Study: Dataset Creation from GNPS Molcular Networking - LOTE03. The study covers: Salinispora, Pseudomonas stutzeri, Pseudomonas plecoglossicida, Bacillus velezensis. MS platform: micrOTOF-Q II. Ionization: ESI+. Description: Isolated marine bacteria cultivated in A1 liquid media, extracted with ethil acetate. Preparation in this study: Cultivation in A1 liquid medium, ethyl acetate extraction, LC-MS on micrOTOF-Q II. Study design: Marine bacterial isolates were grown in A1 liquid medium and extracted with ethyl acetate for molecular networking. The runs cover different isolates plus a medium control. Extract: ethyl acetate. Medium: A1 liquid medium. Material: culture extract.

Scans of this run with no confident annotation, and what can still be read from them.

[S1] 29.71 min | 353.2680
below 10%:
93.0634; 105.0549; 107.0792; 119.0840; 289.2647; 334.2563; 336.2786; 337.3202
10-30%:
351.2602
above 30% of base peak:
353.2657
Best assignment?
Composition C19H38NaO4+; not identified further. Another ion of the same compound would help confirm this.

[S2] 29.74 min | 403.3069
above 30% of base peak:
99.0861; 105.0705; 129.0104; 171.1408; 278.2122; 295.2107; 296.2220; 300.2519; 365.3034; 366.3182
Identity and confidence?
Tentative composition C22H43O6+. Another ion of the same compound would help confirm this. Some main peaks are unassigned, so the spectrum may be mixed.

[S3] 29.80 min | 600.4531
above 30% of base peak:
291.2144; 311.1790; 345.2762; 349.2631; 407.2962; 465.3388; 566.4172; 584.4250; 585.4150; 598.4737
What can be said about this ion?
No confident formula. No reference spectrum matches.

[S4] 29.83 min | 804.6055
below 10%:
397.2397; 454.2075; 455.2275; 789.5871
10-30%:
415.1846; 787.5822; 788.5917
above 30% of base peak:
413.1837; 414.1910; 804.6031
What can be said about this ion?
Ion C40H86NO14+, likely [M+NH4]+ of C40H82O14; structure open.

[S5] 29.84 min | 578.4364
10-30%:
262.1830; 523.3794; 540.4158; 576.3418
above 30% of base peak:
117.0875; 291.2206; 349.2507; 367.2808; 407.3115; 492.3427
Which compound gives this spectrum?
No confident formula. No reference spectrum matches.

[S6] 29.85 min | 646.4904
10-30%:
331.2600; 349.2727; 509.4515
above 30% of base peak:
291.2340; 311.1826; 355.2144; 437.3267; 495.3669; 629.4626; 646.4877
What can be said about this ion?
Tentative composition C35H68NO9+. Estimated probability 0.63.
Assigned peaks: m/z 646.4877 precursor | m/z 629.4626 C35H65O9+ (NH3 lost) | m/z 349.2727 C22H37O3+ | m/z 311.1826 C24H23+ | m/z 291.2340 C19H31O2+

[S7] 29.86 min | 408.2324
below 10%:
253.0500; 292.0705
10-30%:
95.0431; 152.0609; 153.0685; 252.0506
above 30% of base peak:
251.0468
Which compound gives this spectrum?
Likely Isodecyl diphenyl phosphate, CC(C)CCCCCCCOP(=O)(Oc1ccccc1)Oc1ccccc1 or a close isomer (C22H31O4P, [M+NH4]+). Class: Organic phosphoric acids and derivatives. Estimated probability 0.84.
Candidates for C22H31O4P [M+NH4]+, with the chance of each: Isodecyl diphenyl phosphate, CC(C)CCCCCCCOP(=O)(Oc1ccccc1)Oc1ccccc1: 0.47 | decyl diphenyl phosphate, CCCCCCCCCCOP(=O)(Oc1ccccc1)Oc1ccccc1: 0.08 | 3,7-dimethyloctyl diphenyl phosphate, CC(C)CCCC(C)CCOP(=O)(Oc1ccccc1)Oc1ccccc1: 0.05 | other: 0.40
Assigned peaks: m/z 251.0468 C12H12O4P+ (C10H23N lost) | m/z 153.0685 C5H14O3P+

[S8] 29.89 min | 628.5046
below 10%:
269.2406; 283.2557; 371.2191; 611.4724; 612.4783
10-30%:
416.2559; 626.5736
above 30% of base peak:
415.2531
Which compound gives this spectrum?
Ion C32H70NO10+, likely [M+NH4]+ of C32H66O10; structure open. A better scan would help confirm this. Estimated probability 0.86.
Candidates for C32H66O10 [M+NH4]+, with the chance of each: CCCCCCCCCCCCCCOCCOCCOCCOCCOCCOCCOCCOCCOCCO: 0.31 | CCCCCCCCCCCCC(C)OCCOCCOCCOCCOCCOCCOCCOCCOCCO (in silico): 0.03 | other: 0.66
Assigned peaks: m/z 611.4724 C32H67O10+ (NH3 lost) | m/z 415.2531 C18H39O10+

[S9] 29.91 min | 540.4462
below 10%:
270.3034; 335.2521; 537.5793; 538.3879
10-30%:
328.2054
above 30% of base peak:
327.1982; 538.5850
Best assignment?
Tentative composition C28H62NO8+. A better scan would help confirm this.

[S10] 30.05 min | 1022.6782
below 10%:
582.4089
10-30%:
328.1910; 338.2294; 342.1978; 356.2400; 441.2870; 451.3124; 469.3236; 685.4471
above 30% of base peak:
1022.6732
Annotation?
Likely Surfactin B, CC(C)CCCCCCCCC1CC(=O)NC(CCC(=O)O)C(=O)NC(CC(C)C)C(=O)NC(CC(C)C)C(=O)NC(C(C)C)C(=O)NC(CC(=O)O)C(=O)NC(CC(C)C)C(=O)NC(CC(C)C)C(=O)O1 or a close isomer (C52H91N7O13, [M+H]+). Class: Peptidomimetics. Estimated probability 0.88.
Candidates for C52H91N7O13 [M+H]+, with the chance of each: CCC(C)C1NC(=O)C(CC(C)C)NC(=O)C(CC(=O)O)NC(=O)C(C(C)C)NC(=O)C(CC(C)C)NC(=O)C(CC(C)C)NC(=O)C(CCC(=O)O)NC(=O)CC(CCCCCCCCC(C)C)OC1=O: 0.09 | Surfactin B, CC(C)CCCCCCCCC1CC(=O)NC(CCC(=O)O)C(=O)NC(CC(C)C)C(=O)NC(CC(C)C)C(=O)NC(C(C)C)C(=O)NC(CC(=O)O)C(=O)NC(CC(C)C)C(=O)NC(CC(C)C)C(=O)O1: 0.07 | Surfactin, CCCCCCCCCCCC1CC(=O)NC(CCC(=O)O)C(=O)NC(CC(C)C)C(=O)NC(CC(C)C)C(=O)NC(C(C)C)C(=O)NC(CC(=O)O)C(=O)NC(CC(C)C)C(=O)NC(CC(C)C)C(=O)O1: 0.03 | other: 0.81

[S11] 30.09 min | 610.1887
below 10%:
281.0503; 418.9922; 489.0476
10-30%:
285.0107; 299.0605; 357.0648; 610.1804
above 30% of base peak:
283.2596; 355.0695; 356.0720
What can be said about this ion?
Reads as siloxane background ion. Estimated probability 0.95.

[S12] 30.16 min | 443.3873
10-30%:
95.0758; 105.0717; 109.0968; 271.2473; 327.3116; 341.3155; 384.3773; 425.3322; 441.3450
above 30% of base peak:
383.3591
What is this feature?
No confident formula. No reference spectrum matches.

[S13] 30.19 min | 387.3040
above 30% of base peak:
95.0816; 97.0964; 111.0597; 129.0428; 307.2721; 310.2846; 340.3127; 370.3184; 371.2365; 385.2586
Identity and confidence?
No confident formula. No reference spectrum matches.

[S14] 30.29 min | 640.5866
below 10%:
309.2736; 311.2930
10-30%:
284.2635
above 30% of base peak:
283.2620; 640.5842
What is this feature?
Tentative composition C39H78NO5+. A better scan would help confirm this. Estimated probability 0.72.
Assigned peaks: m/z 640.5842 precursor | m/z 311.2930 C20H39O2+ | m/z 283.2620 C18H35O2+

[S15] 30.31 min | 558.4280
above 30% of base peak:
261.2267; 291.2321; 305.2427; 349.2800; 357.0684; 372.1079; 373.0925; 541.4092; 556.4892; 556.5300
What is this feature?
No confident formula. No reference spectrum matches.

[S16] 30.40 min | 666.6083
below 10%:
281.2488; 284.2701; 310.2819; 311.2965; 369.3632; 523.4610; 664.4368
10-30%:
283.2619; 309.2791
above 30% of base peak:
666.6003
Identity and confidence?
Ion C41H80NO5+, likely [M+NH4]+ of C41H76O5; structure open. Class: Glycerolipids. Estimated probability 0.75.
Assigned peaks: m/z 666.6003 precursor | m/z 311.2965 C20H39O2+ | m/z 309.2791 C20H37O2+ | m/z 283.2619 C18H35O2+ | m/z 281.2488 C18H33O2+

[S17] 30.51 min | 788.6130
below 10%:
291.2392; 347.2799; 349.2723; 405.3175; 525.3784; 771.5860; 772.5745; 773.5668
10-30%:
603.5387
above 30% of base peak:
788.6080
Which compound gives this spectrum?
Neutral losses: NH3 to 771.5860. No confident formula. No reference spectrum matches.

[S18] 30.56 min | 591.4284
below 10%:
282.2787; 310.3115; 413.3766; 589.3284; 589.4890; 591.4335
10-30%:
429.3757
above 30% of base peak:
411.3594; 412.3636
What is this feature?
Ion C35H59O7+, likely [M+H]+ of C35H58O7; structure open. Estimated probability 0.90.
Candidates for C35H58O7 [M+H]+, with the chance of each: CCC(CCC(C)C1CCC2C3C(=O)C=C4CC(OC5OC(CO)C(O)C(O)C5O)CCC4(C)C3CCC12C)C(C)C: 0.47 | other: 0.53
Assigned peaks: m/z 429.3757 C29H49O2+ (C6H10O5 lost) | m/z 413.3766 C29H49O+ (C6H10O6 lost) | m/z 411.3594 C29H47O+ (C6H12O6 lost)

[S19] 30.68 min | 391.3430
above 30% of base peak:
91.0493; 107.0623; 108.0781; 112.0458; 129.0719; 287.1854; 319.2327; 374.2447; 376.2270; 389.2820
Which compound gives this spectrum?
Tentative composition C22H47O5+. Another ion of the same compound would help confirm this. Some main peaks are unassigned, so the spectrum may be mixed.

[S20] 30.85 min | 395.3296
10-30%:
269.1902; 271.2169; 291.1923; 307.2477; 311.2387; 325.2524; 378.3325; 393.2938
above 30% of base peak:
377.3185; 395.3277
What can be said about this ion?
Neutral losses: H2O to 377.3185. No confident formula. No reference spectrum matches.

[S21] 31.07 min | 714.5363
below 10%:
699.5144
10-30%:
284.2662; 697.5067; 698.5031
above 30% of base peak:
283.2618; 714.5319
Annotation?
Likely CCCCCCCCCCCCCCCC(=O)OCCOCCOCCOCCOCCOCCOCCOCCOCCOCCO or a close isomer (C36H72O12, [M+NH4]+). Class: Fatty Acyls. Estimated probability 0.70.
Candidates for C36H72O12 [M+NH4]+, with the chance of each: CCCCCCCCCCCCCCCC(=O)OCCOCCOCCOCCOCCOCCOCCOCCOCCOCCO: 0.70 | other: 0.30
Assigned peaks: m/z 714.5319 precursor | m/z 698.5031 C35H72NO12+ (CH4 lost) | m/z 697.5067 C36H73O12+ (NH3 lost) | m/z 283.2618 C18H35O2+

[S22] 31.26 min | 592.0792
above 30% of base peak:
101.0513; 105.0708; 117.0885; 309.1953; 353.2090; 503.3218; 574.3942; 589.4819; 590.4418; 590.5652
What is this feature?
Small ions: 105.0708 C8H9+. No confident formula. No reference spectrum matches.

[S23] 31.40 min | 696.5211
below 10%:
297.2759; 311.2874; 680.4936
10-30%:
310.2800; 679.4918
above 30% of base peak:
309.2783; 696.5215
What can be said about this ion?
[M+NH4]+ of C36H70O11; a weak lead is CCCCCCCCC=CCCCCCCCC(=O)OCCOCCOCCOCCOCCOCCOCCOCCOCCO or something close to it. Class: Fatty Acyls. Estimated probability 0.57.
Candidates for C36H70O11 [M+NH4]+, with the chance of each: CCCCCCCCC=CCCCCCCCC(=O)OCCOCCOCCOCCOCCOCCOCCOCCOCCO: 0.57 | other: 0.43
Assigned peaks: m/z 696.5215 precursor | m/z 309.2783 C20H37O2+

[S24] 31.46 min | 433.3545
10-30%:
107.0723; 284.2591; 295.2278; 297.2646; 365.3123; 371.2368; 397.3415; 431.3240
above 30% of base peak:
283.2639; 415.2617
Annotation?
No confident formula. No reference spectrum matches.

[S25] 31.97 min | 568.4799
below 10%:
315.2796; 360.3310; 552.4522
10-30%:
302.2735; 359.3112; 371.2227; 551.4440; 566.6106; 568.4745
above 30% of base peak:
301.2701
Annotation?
Tentative composition C30H66NO8+. This spectrum alone may not be enough to confirm it. Some main peaks are unassigned, so the spectrum may be mixed.

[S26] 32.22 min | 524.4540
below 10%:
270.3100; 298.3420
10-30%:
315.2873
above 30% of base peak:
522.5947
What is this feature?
Tentative composition C28H62NO7+. Some main peaks are unassigned, so the spectrum may be mixed.

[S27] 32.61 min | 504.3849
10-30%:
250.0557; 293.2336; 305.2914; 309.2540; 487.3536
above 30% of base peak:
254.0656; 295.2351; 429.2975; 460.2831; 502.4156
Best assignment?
Neutral losses: NH3 to 487.3536. No confident formula. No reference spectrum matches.

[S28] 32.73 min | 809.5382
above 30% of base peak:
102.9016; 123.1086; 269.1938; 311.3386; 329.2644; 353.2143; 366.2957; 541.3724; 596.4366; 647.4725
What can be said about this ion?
Tentative composition C40H82KO13+. Another ion of the same compound would help confirm this.

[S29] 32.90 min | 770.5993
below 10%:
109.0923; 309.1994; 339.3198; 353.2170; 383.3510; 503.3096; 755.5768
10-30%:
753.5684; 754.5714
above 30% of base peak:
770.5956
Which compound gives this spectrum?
Tentative composition C40H84NO12+. Estimated probability 0.73.
Assigned peaks: m/z 770.5956 precursor | m/z 753.5684 C40H81O12+ (NH3 lost) | m/z 503.3096 C22H47O12+ | m/z 383.3510 C24H47O3+ | m/z 353.2170 C16H33O8+

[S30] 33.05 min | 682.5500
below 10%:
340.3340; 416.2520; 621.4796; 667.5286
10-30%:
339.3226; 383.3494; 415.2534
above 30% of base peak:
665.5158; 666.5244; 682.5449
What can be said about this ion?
Ion C36H76NO10+, likely [M+NH4]+ of C36H72O10; structure open. Estimated probability 0.83.
Candidates for C36H72O10 [M+NH4]+, with the chance of each: CCCCCCCCC=CCCCCCCCCOCCOCCOCCOCCOCCOCCOCCOCCOCCO: 0.45 | CCCCCCCCCCCCCCCCCCCC(=O)OCCOCCOCCOCCOCCOCCOCCOCCO (in silico): 0.04 | other: 0.51
Assigned peaks: m/z 682.5449 precursor | m/z 665.5158 C36H73O10+ (NH3 lost) | m/z 416.2520 C17H38NO10+ | m/z 415.2534 C18H39O10+
